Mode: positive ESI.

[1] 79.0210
strong (>30%): 79.0212 [precursor]
medium (5-30%): 61.0106 [C2H5S+] 63.9977
weak (<5%): 42.0338 62.0183 62.9898 [CH3OS+]
ID: Likely Dimethyl sulfoxide, C[S+](C)[O-] (C2H6OS, [M+H]+). Elutes at 2.8 min. Energy setting: 50.
Possible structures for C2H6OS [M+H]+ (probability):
- Dimethyl sulfoxide, C[S+](C)[O-]: 89%
- something else: 11%

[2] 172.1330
strong (>30%): 67.0544 [C5H7+] 109.1013 [C8H13+]
medium (5-30%): 52.8317 64.9879 66.3686
ID: Composition C9H18NO2+; not identified further. Elutes at 2.8 min. Energy setting: 50.

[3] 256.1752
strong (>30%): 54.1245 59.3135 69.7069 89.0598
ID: Composition C10H26NO6+; not identified further. This ion alone may not settle the call. Elutes at 2.8 min. Energy setting: 50.

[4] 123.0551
strong (>30%): 123.0552 [precursor]
medium (5-30%): 80.0496 [C5H6N+]
weak (<5%): 41.9108 55.9157 76.0942
ID: Ion C6H7N2O+, likely [M+H]+ of C6H6N2O; structure open. Elutes at 2.8 min. Energy setting: 50.
Possible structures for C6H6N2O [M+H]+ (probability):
- Nicotinamide, NC(=O)c1cccnc1: 43%
- Isonicotinamide, NC(=O)c1ccncc1: 10%
- 4H-pyrrolo[1,2-e][1,2,5]oxadiazine, C1=NOc2cccn2C1: 7%
- something else: 40%

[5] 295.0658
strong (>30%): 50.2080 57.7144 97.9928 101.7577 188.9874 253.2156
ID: Ion formula probably C10H8N8NaO2+. A better scan would help confirm this. Much of the strong signal is not assigned to this ion. Elutes at 2.8 min. Energy setting: 50.

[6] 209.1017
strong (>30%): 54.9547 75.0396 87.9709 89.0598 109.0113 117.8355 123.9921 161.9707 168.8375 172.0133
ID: Ion formula probably C8H17O6+. A better scan would help confirm this. Much of the strong signal is not assigned to this ion. Elutes at 2.8 min. Energy setting: 50.

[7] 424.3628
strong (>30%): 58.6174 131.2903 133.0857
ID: Ion formula probably C22H50NO6+. A better scan would help confirm this. Much of the strong signal is not assigned to this ion. Elutes at 2.8 min. Energy setting: 50.

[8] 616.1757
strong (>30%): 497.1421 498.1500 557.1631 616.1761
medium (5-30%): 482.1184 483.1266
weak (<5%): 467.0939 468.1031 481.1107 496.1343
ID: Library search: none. Candidate ion formulas, none certain: C28H30N3O13+ (96% of fragment height). Elutes at 2.8 min. Energy setting: 50.

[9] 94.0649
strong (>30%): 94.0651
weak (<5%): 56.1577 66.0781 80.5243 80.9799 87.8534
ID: Composition C6H8N+; not identified further. A better scan would help confirm this. Elutes at 2.8 min. Energy setting: 50.

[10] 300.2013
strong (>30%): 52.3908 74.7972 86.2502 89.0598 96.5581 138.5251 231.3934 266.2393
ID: Ion formula probably C12H30NO7+. This ion alone may not settle the call. Much of the strong signal is not assigned to this ion. Elutes at 2.8 min. Energy setting: 50.

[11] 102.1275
strong (>30%): 102.1276 [precursor]
medium (5-30%): 43.0284 50.0216 58.0649 [C3H8N+] 74.0966 [C4H12N+]
ID: Ion C6H16N+, likely [M+H]+ of C6H15N; structure open. Class: Organonitrogen compounds. Elutes at 2.8 min. Energy setting: 50.
Possible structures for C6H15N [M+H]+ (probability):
- Triethylamine, CCN(CC)CC: 41%
- hexylamine, CCCCCCN: 18%
- something else: 41%

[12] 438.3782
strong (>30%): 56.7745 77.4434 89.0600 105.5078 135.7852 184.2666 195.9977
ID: Ion formula probably C23H52NO6+. A better scan would help confirm this. Much of the strong signal is not assigned to this ion. Elutes at 2.8 min. Energy setting: 50.

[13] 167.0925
strong (>30%): 40.9157 77.0422 81.0449 [C4H5N2+] 122.0721 [C6H8N3+] 167.0932 [precursor]
ID: Ion formula probably C7H11N4O+. Elutes at 2.8 min. Energy setting: 50.
Possible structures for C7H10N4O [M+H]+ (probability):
- 4-amino-5-formamidomethyl-2-methylpyrimidine, Cc1ncc(CNC=O)c(N)n1: 44%
- something else: 56%

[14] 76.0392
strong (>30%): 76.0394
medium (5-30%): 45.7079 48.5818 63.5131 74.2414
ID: Ion formula probably C2H6NO2+. A better scan would help confirm this. Elutes at 2.9 min. Energy setting: 50.

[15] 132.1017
strong (>30%): 86.0965 [C5H12N+]
medium (5-30%): 44.0494 [C2H6N+] 58.6981 68.8112 69.0700 [C5H9+]
ID: Likely Leucine, CC(C)CC(N)C(=O)O or a close isomer (C6H13NO2, [M+H]+). Class: Carboxylic acids and derivatives. Elutes at 2.9 min. Energy setting: 50.
Possible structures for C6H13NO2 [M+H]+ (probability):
- Leucine, CC(C)CC(N)C(=O)O: 82%
- something else: 18%

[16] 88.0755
strong (>30%): 70.0651 [C4H8N+] 88.0756 [precursor]
medium (5-30%): 43.0179 [C2H3O+] 84.6100
ID: Ion C4H10NO+, likely [M+H]+ of C4H9NO; structure open. Elutes at 2.9 min. Energy setting: 50.
Possible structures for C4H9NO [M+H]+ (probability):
- Dimethylacetamide, CC(=O)N(C)C: 24%
- 3-aminobutan-2-one, CC(=O)C(C)N: 7%
- pyrrolidin-3-ol, OC1CCNC1: 4%
- 2-(1-Aziridinyl)ethanol, OCCN1CC1: 3%
- something else: 62%

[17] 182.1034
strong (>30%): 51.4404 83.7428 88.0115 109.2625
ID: Ion formula probably C7H12N5O+. A better scan would help confirm this. Much of the strong signal is not assigned to this ion. Elutes at 2.9 min. Energy setting: 50.

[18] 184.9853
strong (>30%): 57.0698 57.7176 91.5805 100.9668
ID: Likely inorganic or metal-containing ion. A better scan would help confirm this. Elutes at 2.9 min. Energy setting: 50.

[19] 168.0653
strong (>30%): 150.0549 [C8H8NO2+] 168.0665 [precursor]
medium (5-30%): 45.4338 57.7139 58.6169 140.1742
ID: Ion C8H10NO3+, likely [M+H]+ of C8H9NO3; structure open. A better scan would help confirm this. Elutes at 2.9 min. Energy setting: 50.
Possible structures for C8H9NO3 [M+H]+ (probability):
- Pyridoxal, Cc1ncc(CO)c(C=O)c1O: 27%
- 2-Amino-5-methoxybenzoic acid, COc1ccc(N)c(C(=O)O)c1: 9%
- something else: 64%

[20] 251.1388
strong (>30%): 55.4003 59.0492 [C3H7O+] 60.0806 [C3H10N+] 180.2653
ID: Ion formula probably C13H19N2O3+. The spectrum may be mixed. Elutes at 2.9 min. Energy setting: 50.

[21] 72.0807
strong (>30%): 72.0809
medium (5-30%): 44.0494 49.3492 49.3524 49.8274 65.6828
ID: Composition C4H10N+; not identified further. A better scan would help confirm this. Elutes at 2.9 min. Energy setting: 50.

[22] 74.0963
strong (>30%): 74.0964 [precursor]
medium (5-30%): 46.0651 [C2H8N+]
weak (<5%): 57.0698 [C4H9+]
ID: Composition C4H12N+; not identified further. Class: Organonitrogen compounds. Possibly formed in the source. Elutes at 2.9 min. Energy setting: 50.

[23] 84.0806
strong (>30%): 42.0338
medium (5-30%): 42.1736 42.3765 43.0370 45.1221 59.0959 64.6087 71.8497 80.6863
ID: Composition C5H10N+; not identified further. Possibly formed in the source. Elutes at 2.9 min. Energy setting: 50.

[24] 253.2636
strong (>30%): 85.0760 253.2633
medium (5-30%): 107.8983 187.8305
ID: Ion formula probably C16H33N2+. Elutes at 2.9 min. Energy setting: 50.

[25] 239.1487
strong (>30%): 89.0596 [C4H9O2+]
medium (5-30%): 54.7764 91.9275 133.0852 [C6H13O3+]
ID: Ion C10H23O6+, likely [M+H]+ of C10H22O6; structure open. Elutes at 2.9 min. Energy setting: 50.
Possible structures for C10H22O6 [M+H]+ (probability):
- pentaethylene glycol, OCCOCCOCCOCCOCCO: 48%
- something else: 52%

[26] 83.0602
strong (>30%): 42.0338 [C2H4N+]
medium (5-30%): 83.0605 [precursor]
ID: Composition C4H7N2+; not identified further. A better scan would help confirm this. Elutes at 2.9 min. Energy setting: 50.

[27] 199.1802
strong (>30%): 74.0962 [C4H12N+]
medium (5-30%): 51.3601 77.5853 78.3175 133.5768 135.5704
ID: Ion C11H23N2O+, likely [M+H]+ of C11H22N2O; structure open. Class: Organic carbonic acids and derivatives. A better scan would help confirm this. Elutes at 2.9 min. Energy setting: 50.
Possible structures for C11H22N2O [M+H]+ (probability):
- 3-cyclohexyl-1,1-diethylurea, CCN(CC)C(=O)NC1CCCCC1: 18%
- something else: 82%

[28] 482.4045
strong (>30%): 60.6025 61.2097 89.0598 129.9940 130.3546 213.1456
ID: Ion formula probably C25H56NO7+. A better scan would help confirm this. Much of the strong signal is not assigned to this ion. Elutes at 2.9 min. Energy setting: 50.

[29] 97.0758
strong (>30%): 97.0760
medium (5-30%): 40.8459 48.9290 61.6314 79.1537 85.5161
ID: Composition C5H9N2+; not identified further. A better scan would help confirm this. Elutes at 2.9 min. Energy setting: 50.

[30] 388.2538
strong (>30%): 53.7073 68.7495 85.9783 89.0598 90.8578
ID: Ion formula probably C16H38NO9+. A better scan would help confirm this. Much of the strong signal is not assigned to this ion. Elutes at 2.9 min. Energy setting: 50.

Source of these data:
Organism: Homo sapiens (uninfected)
Instrument: Thermo Orbitrap Exploris 240
Material: red blood cells
Time: 8 h
Health: uninfected
Treatment: vehicle (DMSO)
This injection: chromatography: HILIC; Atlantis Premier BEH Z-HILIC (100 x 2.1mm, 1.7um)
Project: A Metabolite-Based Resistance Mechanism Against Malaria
